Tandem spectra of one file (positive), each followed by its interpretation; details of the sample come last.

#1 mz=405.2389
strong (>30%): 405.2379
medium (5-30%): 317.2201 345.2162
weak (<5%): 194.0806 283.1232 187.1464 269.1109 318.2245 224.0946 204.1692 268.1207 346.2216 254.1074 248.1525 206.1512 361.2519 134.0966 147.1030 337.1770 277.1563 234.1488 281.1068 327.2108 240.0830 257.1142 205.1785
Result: Tentatively benzquinamide, CCN(CC)C(=O)C1CN2CCc3cc(OC)c(OC)cc3C2CC1OC(C)=O or a related isomer (C22H32N2O5, [M+H]+). Estimated probability 0.60. Observed at 4.7 min.
Fragment ions: 405.2379 C22H33N2O5+ precursor; 345.2162 C20H29N2O3+ (loss of C2H4O2); 317.2201 C19H29N2O2+ (loss of C3H4O3); 277.1563 C20H21O+ (loss of C2H12N2O4); 269.1109 C12H17N2O5+ (loss of C10H16); 240.0830 C11H14NO5+ (loss of C11H19N); 234.1488 C14H20NO2+ (loss of C8H13NO3); 206.1512 C13H20NO+ (loss of C9H13NO4); 205.1785 C11H25O3+; 194.0806 C10H12NO3+; 187.1464 C14H19+; 134.0966 C9H12N+
Candidates for C22H32N2O5 [M+H]+, with the chance of each: benzquinamide, CCN(CC)C(=O)C1CN2CCc3cc(OC)c(OC)cc3C2CC1OC(C)=O: 0.45; something else: 0.55

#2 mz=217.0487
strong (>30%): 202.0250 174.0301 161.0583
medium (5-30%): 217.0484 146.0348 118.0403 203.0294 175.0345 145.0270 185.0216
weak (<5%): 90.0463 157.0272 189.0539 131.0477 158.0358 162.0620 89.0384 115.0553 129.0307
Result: [M+H]+ of C12H8O4; probably Bergapten, COc1c2ccoc2cc2oc(=O)ccc12 or a near isomer. Likely class: Coumarins and derivatives. Estimated probability 0.72. Observed at 4.9 min.
Fragment ions: 217.0484 C12H9O4+ precursor; 161.0583 C10H9O2+ (loss of C2O2); 145.0270 C9H5O2+ (loss of C3H4O2)
Candidates for C12H8O4 [M+H]+, with the chance of each: Bergapten, COc1c2ccoc2cc2oc(=O)ccc12: 0.45; methoxsalen, COc1c2occc2cc2ccc(=O)oc12: 0.06; 4-methoxyfuro[2,3-f]chromen-7-one, COc1cc2oc(=O)ccc2c2occc12: 0.06; something else: 0.43

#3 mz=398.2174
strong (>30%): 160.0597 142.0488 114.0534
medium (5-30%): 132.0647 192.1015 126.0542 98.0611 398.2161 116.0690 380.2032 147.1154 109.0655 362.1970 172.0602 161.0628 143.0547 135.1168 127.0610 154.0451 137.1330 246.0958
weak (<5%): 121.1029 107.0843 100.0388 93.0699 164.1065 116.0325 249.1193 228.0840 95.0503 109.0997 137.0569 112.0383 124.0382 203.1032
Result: Tentative formulas, best first: C20H32NO7+ 0.80. If right, neutral C20H31NO7, [M+H]+. Assuming C20H32NO7+: assigned ions: 380.2032 C20H30NO6+, 362.1970 C20H28NO5+, 246.0958 C10H16NO6+, 192.1015 C11H14NO2+, 172.0602 C7H10NO4+, 164.1065 C10H14NO+, 160.0597 C6H10NO4+, 147.1154 C11H15+, 142.0488 C6H8NO3+, 137.1330 C10H17+, 135.1168 C10H15+, 132.0647 C5H10NO3+, 126.0542 C6H8NO2+, 116.0690 C5H10NO2+, 116.0325 C4H6NO3+, 114.0534 C5H8NO2+, 109.0655 C7H9O+, 107.0843 C8H11+, 100.0388 C4H6NO2+, 98.0611 C5H8NO+, 93.0699 C7H9+. Observed at 5.0 min.

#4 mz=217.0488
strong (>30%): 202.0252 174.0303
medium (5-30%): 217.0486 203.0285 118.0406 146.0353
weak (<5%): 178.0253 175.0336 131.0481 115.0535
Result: [M+H]+ of C12H8O4; probably Bergapten, COc1c2ccoc2cc2oc(=O)ccc12 or a near isomer. Likely class: Coumarins and derivatives. Estimated probability 0.75. Observed at 5.2 min.
Candidates for C12H8O4 [M+H]+, with the chance of each: Bergapten, COc1c2ccoc2cc2oc(=O)ccc12: 0.46; methoxsalen, COc1c2occc2cc2ccc(=O)oc12: 0.06; 4-methoxyfuro[2,3-f]chromen-7-one, COc1cc2oc(=O)ccc2c2occc12: 0.06; something else: 0.42

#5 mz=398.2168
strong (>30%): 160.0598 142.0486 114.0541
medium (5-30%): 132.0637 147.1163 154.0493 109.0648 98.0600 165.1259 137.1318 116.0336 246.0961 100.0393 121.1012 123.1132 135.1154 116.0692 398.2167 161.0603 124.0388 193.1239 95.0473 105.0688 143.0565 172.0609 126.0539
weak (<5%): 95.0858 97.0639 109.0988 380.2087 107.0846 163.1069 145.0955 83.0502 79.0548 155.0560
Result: Ion formula probably C20H32NO7+. A better scan would help confirm this. Estimated probability 0.79. Observed at 5.3 min.
Fragment ions: 398.2167 C20H32NO7+ precursor; 380.2087 C20H30NO6+ (loss of H2O); 246.0961 C10H16NO6+ (loss of C10H16O); 172.0609 C7H10NO4+; 165.1259 C11H17O+; 160.0598 C6H10NO4+; 154.0493 C7H8NO3+; 147.1163 C11H15+; 142.0486 C6H8NO3+; 137.1318 C10H17+; 135.1154 C10H15+; 132.0637 C5H10NO3+; 126.0539 C6H8NO2+; 124.0388 C6H6NO2+; 121.1012 C9H13+; 116.0692 C5H10NO2+; 116.0336 C4H6NO3+; 114.0541 C5H8NO2+; 109.0648 C7H9O+; 107.0846 C8H11+; 105.0688 C8H9+; 100.0393 C4H6NO2+; 98.0600 C5H8NO+; 97.0639 C6H9O+; 95.0858 C7H11+; 95.0473 C6H7O+

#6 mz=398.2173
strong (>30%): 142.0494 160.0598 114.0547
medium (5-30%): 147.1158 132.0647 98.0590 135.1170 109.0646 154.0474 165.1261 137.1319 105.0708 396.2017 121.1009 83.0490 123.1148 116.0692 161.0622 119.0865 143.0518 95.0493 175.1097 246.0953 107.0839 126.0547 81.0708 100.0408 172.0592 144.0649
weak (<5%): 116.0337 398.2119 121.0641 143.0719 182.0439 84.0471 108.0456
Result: Ion formula probably C20H32NO7+. A better scan would help confirm this. Estimated probability 0.68. Observed at 5.3 min.
Fragment ions: 398.2119 C20H32NO7+ precursor; 246.0953 C10H16NO6+ (loss of C10H16O); 182.0439 C8H8NO4+; 175.1097 C12H15O+; 172.0592 C7H10NO4+; 165.1261 C11H17O+; 160.0598 C6H10NO4+; 147.1158 C11H15+; 144.0649 C6H10NO3+; 142.0494 C6H8NO3+; 137.1319 C10H17+; 135.1170 C10H15+; 132.0647 C5H10NO3+; 126.0547 C6H8NO2+; 123.1148 C9H15+; 121.1009 C9H13+; 121.0641 C8H9O+; 119.0865 C9H11+; 116.0692 C5H10NO2+; 116.0337 C4H6NO3+; 114.0547 C5H8NO2+; 109.0646 C7H9O+; 107.0839 C8H11+; 105.0708 C8H9+; 98.0590 C5H8NO+; 95.0493 C6H7O+; 83.0490 C5H7O+; 81.0708 C6H9+

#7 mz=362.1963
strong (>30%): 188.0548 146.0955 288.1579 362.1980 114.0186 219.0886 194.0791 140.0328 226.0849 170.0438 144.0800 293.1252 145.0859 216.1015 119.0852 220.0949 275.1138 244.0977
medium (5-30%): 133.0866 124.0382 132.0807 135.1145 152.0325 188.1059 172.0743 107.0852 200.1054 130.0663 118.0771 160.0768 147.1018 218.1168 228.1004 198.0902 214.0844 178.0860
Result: Tentative formulas, best first: C20H28NO5+ 0.64. Assuming C20H28NO5+: assigned ions: 288.1579 C17H22NO3+, 244.0977 C14H14NO3+, 228.1004 C14H14NO2+, 218.1168 C13H16NO2+, 216.1015 C13H14NO2+, 214.0844 C13H12NO2+, 200.1054 C13H14NO+, 198.0902 C13H12NO+, 194.0791 C10H12NO3+, 188.1059 C12H14NO+, 188.0548 C7H10NO5+, 178.0860 C10H12NO2+, 172.0743 C11H10NO+, 170.0438 C7H8NO4+, 152.0325 C7H6NO3+, 147.1018 C7H15O3+, 146.0955 C10H12N+, 145.0859 C7H13O3+, 144.0800 C10H10N+, 140.0328 C6H6NO3+, 132.0807 C9H10N+, 124.0382 C6H6NO2+, 119.0852 C9H11+, 114.0186 C4H4NO3+, 107.0852 C8H11+. Observed at 5.4 min.

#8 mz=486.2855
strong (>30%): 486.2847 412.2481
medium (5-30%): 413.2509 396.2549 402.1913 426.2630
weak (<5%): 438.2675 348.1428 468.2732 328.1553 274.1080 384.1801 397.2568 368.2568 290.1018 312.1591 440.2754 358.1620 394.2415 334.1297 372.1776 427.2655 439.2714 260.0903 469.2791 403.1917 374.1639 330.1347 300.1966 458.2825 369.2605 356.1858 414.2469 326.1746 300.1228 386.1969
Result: Ion formula probably C28H40NO6+. Estimated probability 0.53. Observed at 5.5 min.
Fragment ions: 486.2847 C28H40NO6+ precursor; 468.2732 C28H38NO5+ (loss of H2O); 440.2754 C27H38NO4+ (loss of CH2O2); 426.2630 C26H36NO4+ (loss of C2H4O2); 412.2481 C25H34NO4+ (loss of C3H6O2); 402.1913 C22H28NO6+ (loss of C6H12); 396.2549 C25H34NO3+ (loss of C3H6O3); 384.1801 C22H26NO5+ (loss of C6H14O); 372.1776 C21H26NO5+ (loss of C7H14O); 368.2568 C24H34NO2+ (loss of C4H6O4); 358.1620 C20H24NO5+ (loss of C8H16O); 348.1428 C18H22NO6+ (loss of C10H18); 334.1297 C17H20NO6+ (loss of C11H20); 328.1553 C19H22NO4+ (loss of C9H18O2); 312.1591 C19H22NO3+ (loss of C9H18O3); 290.1018 C15H16NO5+ (loss of C13H24O); 274.1080 C15H16NO4+; 260.0903 C14H14NO4+

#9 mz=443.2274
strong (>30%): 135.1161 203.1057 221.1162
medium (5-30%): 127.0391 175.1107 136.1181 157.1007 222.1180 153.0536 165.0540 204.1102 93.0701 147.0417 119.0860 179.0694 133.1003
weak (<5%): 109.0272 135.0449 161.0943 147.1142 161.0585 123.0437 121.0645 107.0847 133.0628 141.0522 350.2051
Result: Ion formula probably C22H35O9+. Estimated probability 0.65. Observed at 5.5 min.
Fragment ions: 221.1162 C13H17O3+; 203.1057 C13H15O2+; 179.0694 C10H11O3+; 175.1107 C12H15O+; 165.0540 C9H9O3+; 161.0943 C11H13O+; 161.0585 C10H9O2+; 157.1007 C12H13+; 153.0536 C8H9O3+; 135.1161 C10H15+; 135.0449 C8H7O2+; 133.1003 C10H13+; 127.0391 C6H7O3+; 119.0860 C9H11+; 109.0272 C6H5O2+; 93.0701 C7H9+

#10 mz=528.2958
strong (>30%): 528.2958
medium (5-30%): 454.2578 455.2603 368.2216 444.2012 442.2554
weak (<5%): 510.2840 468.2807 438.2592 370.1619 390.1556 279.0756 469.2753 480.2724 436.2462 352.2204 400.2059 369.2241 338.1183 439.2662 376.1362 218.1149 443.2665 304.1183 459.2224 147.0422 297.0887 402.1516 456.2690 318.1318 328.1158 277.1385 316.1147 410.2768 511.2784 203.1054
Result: Mass differences fit H2O to 510.2840. Tentative formulas, best first: C30H42NO7+ 0.83. Assuming C30H42NO7+: fragment formulas: 510.2840 C30H40NO6+, 480.2724 C29H38NO5+, 454.2578 C27H36NO5+, 444.2012 C24H30NO7+, 442.2554 C26H36NO5+, 439.2662 C24H39O7+, 436.2462 C27H34NO4+, 400.2059 C23H30NO5+, 390.1556 C20H24NO7+, 376.1362 C19H22NO7+, 370.1619 C21H24NO5+, 368.2216 C23H30NO3+, 338.1183 C16H20NO7+, 218.1149 C13H16NO2+. Observed at 5.5 min.

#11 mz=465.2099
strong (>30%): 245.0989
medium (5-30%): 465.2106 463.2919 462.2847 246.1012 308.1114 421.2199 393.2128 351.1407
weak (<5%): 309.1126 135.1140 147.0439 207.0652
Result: Tentative formulas, best first: C24H33O9+ 0.20; C22H34NaO9+ 0.17. Observed at 5.5 min.

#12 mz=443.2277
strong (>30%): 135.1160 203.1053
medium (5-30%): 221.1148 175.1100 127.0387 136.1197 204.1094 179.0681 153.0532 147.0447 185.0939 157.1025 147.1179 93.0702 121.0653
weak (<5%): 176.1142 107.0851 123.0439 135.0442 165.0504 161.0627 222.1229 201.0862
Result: Ion formula probably C22H35O9+. Estimated probability 0.65. Observed at 5.5 min.
Fragment ions: 221.1148 C13H17O3+; 203.1053 C13H15O2+; 185.0939 C13H13O+; 179.0681 C10H11O3+; 175.1100 C12H15O+; 153.0532 C8H9O3+; 147.0447 C9H7O2+; 135.1160 C10H15+; 135.0442 C8H7O2+; 127.0387 C6H7O3+; 123.0439 C7H7O2+; 121.0653 C8H9O+; 107.0851 C8H11+; 93.0702 C7H9+

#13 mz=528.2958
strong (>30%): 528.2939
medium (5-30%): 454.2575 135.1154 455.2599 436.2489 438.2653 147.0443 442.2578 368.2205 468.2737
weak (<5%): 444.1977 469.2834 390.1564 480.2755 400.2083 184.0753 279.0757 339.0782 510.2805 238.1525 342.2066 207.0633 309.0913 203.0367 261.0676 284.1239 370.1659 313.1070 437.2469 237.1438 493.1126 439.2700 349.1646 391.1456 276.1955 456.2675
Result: Mass differences fit H2O to 510.2805, C2H4O2 to 468.2737. Tentative formulas, best first: C30H42NO7+ 0.31. Observed at 5.6 min.

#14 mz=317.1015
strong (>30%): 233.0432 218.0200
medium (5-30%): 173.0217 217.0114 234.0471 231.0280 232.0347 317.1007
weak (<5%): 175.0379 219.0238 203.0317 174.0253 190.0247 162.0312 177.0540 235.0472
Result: Tentatively Byakangelicol, COc1c2ccoc2c(OCC2OC2(C)C)c2oc(=O)ccc12 or a related isomer (C17H16O6, [M+H]+). Likely class: Coumarins and derivatives. Estimated probability 0.59. Observed at 5.7 min.
Fragment ions: 317.1007 C17H17O6+ precursor; 233.0432 C12H9O5+ (loss of C5H8O); 231.0280 C12H7O5+ (loss of C5H10O); 175.0379 C10H7O3+ (loss of C7H10O3)
Candidates for C17H16O6 [M+H]+, with the chance of each: Byakangelicol, COc1c2ccoc2c(OCC2OC2(C)C)c2oc(=O)ccc12: 0.14; Isobyakangelicol, COc1c2ccoc2c(OCC(=O)C(C)C)c2oc(=O)ccc12: 0.10; Apaensin, C=C(C)C(O)COc1c2ccoc2c(OC)c2oc(=O)ccc12: 0.05; something else: 0.71

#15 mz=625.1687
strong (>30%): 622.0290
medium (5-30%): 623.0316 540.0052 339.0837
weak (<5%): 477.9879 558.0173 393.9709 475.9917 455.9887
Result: The ion is C28H33O16+. Much of the strong signal is not assigned to this ion. Observed at 5.7 min.

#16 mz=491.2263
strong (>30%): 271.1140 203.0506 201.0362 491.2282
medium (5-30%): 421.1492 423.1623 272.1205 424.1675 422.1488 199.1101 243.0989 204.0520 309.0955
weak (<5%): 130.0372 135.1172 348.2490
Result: Ion C24H36NaO9+, likely [M+Na]+ of C24H36O9; structure open. A better scan would help confirm this. Estimated probability 0.79. Observed at 5.8 min.
Fragment ions: 491.2282 C24H36NaO9+ precursor; 203.0506 C6H12NaO6+; 201.0362 C6H10NaO6+; 135.1172 C10H15+

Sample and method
Source given for the study: food metagenome
Acquired on: maXis
Preparation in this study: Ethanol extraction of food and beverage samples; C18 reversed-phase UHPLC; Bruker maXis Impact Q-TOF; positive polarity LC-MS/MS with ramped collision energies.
Extract: ethanol
Material: food and beverage
Method: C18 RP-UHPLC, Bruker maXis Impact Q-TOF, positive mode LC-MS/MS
Study: Global Foodomics dataset 3500
